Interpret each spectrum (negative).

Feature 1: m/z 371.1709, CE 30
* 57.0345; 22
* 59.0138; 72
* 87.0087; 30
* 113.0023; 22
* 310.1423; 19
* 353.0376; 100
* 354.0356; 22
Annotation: Tentative composition C18H27O8-. This scan alone may not settle the call. The spectrum may be mixed. Retention time: 82 s.

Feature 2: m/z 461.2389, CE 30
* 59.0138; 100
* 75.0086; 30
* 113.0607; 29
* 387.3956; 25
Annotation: Tentative composition C22H37O10-. (p = 0.89) The spectrum may be mixed. Retention time: 82 s.
Fragment ions: 59.0138: C2H3O2- | 75.0086: C2H3O3- | 113.0607: C6H9O2-

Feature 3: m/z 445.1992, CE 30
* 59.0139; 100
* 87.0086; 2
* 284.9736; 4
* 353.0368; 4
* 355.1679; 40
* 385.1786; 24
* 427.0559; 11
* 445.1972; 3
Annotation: Candidate ion formulas, none certain: C21H34O8P- (score 0.71, explains 72%). Top candidate: [M-H]- of C21H35O8P. Assuming C21H34O8P-: assigned ions: 385.1786 C19H30O6P-, 355.1679 C18H28O5P-, 59.0139 C2H3O2-. Neutral losses: C2H4O2 to 385.1786. Retention time: 82 s.

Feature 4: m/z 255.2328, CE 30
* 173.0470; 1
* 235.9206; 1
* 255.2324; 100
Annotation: Tentative composition C16H31O2-. This scan alone may not settle the call. Retention time: 82 s.

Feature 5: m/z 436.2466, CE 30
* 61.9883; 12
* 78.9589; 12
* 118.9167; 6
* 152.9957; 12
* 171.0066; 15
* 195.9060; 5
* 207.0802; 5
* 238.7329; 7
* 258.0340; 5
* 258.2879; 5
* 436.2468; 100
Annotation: Tentative composition C20H39NO7P-. This scan alone may not settle the call. (p = 0.72). Retention time: 82 s.
Fragment ions: 78.9589: O3P- | 152.9957: C3H6O5P- | 171.0066: C3H8O6P- | 436.2468: C20H39NO7P- (precursor)

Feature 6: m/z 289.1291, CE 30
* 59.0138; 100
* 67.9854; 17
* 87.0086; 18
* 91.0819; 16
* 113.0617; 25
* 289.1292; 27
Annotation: Tentative composition C13H21O7-. (p = 0.72). Retention time: 82 s.
Fragment ions: 59.0138: C2H3O2- | 87.0086: C3H3O3- | 113.0617: C6H9O2- (C7H12O5 lost) | 289.1292: C13H21O7- (precursor)

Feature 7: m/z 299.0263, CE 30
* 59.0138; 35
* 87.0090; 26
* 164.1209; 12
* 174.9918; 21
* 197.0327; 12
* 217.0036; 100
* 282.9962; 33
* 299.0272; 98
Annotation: Unassigned. The spectrum may be mixed. Retention time: 82 s.

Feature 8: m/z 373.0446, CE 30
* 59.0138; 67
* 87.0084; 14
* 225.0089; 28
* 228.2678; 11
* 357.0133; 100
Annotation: Not annotated. The spectrum may be mixed. Retention time: 82 s.

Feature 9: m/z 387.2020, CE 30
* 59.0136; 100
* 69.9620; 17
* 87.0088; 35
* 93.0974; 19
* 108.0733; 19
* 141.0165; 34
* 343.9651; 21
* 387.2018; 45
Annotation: Tentative composition C19H31O8-. This scan alone may not settle the call. (p = 0.83) The spectrum may be mixed. Retention time: 83 s.
Fragment ions: 59.0136: C2H3O2- | 87.0088: C3H3O3- | 387.2018: C19H31O8- (precursor)

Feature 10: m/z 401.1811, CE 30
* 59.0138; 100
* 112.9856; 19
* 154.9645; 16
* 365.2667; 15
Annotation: Ion formula C19H29O9-; adduct and structure open. This scan alone may not settle the call. (p = 0.94) The spectrum may be mixed. Retention time: 83 s.
Fragment ions: 59.0138: C2H3O2-

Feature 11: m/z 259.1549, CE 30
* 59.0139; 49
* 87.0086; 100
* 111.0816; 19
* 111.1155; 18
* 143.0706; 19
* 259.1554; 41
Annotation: Ion C13H23O5-, likely [M+HCOO]- of C12H22O3; structure open. (p = 0.72) The spectrum may be mixed. Retention time: 83 s.
Fragment ions: 59.0139: C2H3O2- | 87.0086: C3H3O3- (C10H20O2 lost) | 111.0816: C7H11O- (C6H12O4 lost) | 143.0706: C7H11O3- (C6H12O2 lost) | 259.1554: C13H23O5- (precursor)

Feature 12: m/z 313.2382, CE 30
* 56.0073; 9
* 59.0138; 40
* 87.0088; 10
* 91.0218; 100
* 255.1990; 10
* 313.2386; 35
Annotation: Tentative composition C18H33O4-. Much of the strong signal is not assigned to this ion. The spectrum may be mixed. Retention time: 83 s.

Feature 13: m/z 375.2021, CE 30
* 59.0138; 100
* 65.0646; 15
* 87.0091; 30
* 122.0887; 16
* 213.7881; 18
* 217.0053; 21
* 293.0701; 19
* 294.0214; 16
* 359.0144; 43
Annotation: Ion formula C18H31O8-; adduct and structure open. This scan alone may not settle the call. Much of the strong signal is not assigned to this ion. The spectrum may be mixed. Retention time: 83 s.

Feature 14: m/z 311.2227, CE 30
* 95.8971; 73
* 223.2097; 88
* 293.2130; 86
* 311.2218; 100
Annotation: Ion C18H31O4-, likely [M-H]- of C18H32O4; structure open. The spectrum may be mixed. Retention time: 83 s.

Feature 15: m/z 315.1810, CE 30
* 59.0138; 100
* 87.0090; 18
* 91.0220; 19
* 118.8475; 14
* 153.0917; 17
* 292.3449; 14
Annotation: Ion formula C16H27O6-; adduct and structure open. This scan alone may not settle the call. (p = 0.97) The spectrum may be mixed. Retention time: 83 s.
Fragment ions: 59.0138: C2H3O2- | 87.0090: C3H3O3- | 153.0917: C9H13O2- (C7H14O4 lost)

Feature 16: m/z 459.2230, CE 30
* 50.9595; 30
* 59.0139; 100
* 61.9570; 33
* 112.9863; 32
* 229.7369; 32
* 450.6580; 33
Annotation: Ion formula C22H35O10-; adduct and structure open. This scan alone may not settle the call. Much of the strong signal is not assigned to this ion. The spectrum may be mixed. Retention time: 83 s.

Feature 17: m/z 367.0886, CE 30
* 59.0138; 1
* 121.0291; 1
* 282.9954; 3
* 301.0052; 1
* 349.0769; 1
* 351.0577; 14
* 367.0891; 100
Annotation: Likely metal adduct ion. (p = 0.60). Retention time: 84 s.

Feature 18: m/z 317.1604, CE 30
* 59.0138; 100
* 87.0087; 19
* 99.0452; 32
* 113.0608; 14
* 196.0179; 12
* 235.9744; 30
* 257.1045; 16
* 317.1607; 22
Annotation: Tentative composition C15H25O7-. (p = 0.84) The spectrum may be mixed. Retention time: 84 s.
Fragment ions: 59.0138: C2H3O2- | 87.0087: C3H3O3- | 99.0452: C5H7O2- | 113.0608: C6H9O2- | 317.1607: C15H25O7- (precursor)

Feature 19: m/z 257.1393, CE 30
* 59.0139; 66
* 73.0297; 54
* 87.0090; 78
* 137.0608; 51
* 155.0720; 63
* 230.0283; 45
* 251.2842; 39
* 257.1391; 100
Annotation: Tentative composition C13H21O5-. (p = 0.88) The spectrum may be mixed. Retention time: 84 s.
Fragment ions: 59.0139: C2H3O2- (C11H18O3 lost) | 73.0297: C3H5O2- (C10H16O3 lost) | 87.0090: C3H3O3- (C10H18O2 lost) | 137.0608: C8H9O2- (C5H12O3 lost) | 155.0720: C8H11O3- (C5H10O2 lost) | 257.1391: C13H21O5- (precursor)
Chance of each structure for C13H22O5 [M-H]-: CC1=CC(=O)CC(C)(C)C1(O)C(O)C(O)C(C)O (6%) | (2-ethoxy-1,5-dioxooctan-2-yl) propanoate, CCCC(=O)CCC(C=O)(OCC)OC(=O)CC (5%) | something else (89%)

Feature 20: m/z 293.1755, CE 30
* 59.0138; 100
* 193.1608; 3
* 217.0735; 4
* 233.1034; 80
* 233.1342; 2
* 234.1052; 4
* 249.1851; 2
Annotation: Tentative composition C17H25O4-. This ion alone may not settle the call. (p = 0.87) The spectrum may be mixed. Retention time: 84 s.
Fragment ions: 59.0138: C2H3O2-

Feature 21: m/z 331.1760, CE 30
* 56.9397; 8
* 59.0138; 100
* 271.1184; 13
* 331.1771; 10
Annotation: Tentative composition C16H27O7-. (p = 0.89) The spectrum may be mixed. Retention time: 84 s.
Fragment ions: 59.0138: C2H3O2- | 271.1184: C13H19O6- (C3H8O lost) | 331.1771: C16H27O7- (precursor)

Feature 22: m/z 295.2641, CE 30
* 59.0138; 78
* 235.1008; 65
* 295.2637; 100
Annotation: Tentative composition C19H35O2-. This scan alone may not settle the call. (p = 0.78) The spectrum may be mixed. Retention time: 84 s.
Fragment ions: 59.0138: C2H3O2- | 295.2637: C19H35O2- (precursor)

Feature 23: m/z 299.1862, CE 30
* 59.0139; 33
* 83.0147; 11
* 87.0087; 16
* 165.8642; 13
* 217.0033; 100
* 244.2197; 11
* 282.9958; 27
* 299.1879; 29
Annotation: Ion formula C16H27O5-; adduct and structure open. This ion alone may not settle the call. The spectrum may be mixed. Retention time: 84 s.

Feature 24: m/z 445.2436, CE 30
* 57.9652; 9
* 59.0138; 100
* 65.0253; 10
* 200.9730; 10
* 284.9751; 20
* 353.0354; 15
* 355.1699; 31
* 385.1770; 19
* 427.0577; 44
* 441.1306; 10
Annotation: Tentative composition C22H37O9-. This ion alone may not settle the call. Much of the strong signal is not assigned to this ion. The spectrum may be mixed. Retention time: 84 s.

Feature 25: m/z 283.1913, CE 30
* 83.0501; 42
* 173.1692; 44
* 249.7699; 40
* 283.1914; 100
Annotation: Tentative composition C16H27O4-. The spectrum may be mixed. Retention time: 84 s.

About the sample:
Sample origin: Caenorhabditis elegans
MS platform: Thermo Orbitrap ID-X Tribrid
This injection: method: negative mode lipidomics, C18; medium: NGM plates with OP50, 51 mM NaCl; time: day 1 adult; genotype: wild type; material: whole worms (day 1 adults); chromatography: Reversed phase; Thermo Accucore Vanquish C18+ UHPLC (100 x 2.1mm, 1.5um)
Study: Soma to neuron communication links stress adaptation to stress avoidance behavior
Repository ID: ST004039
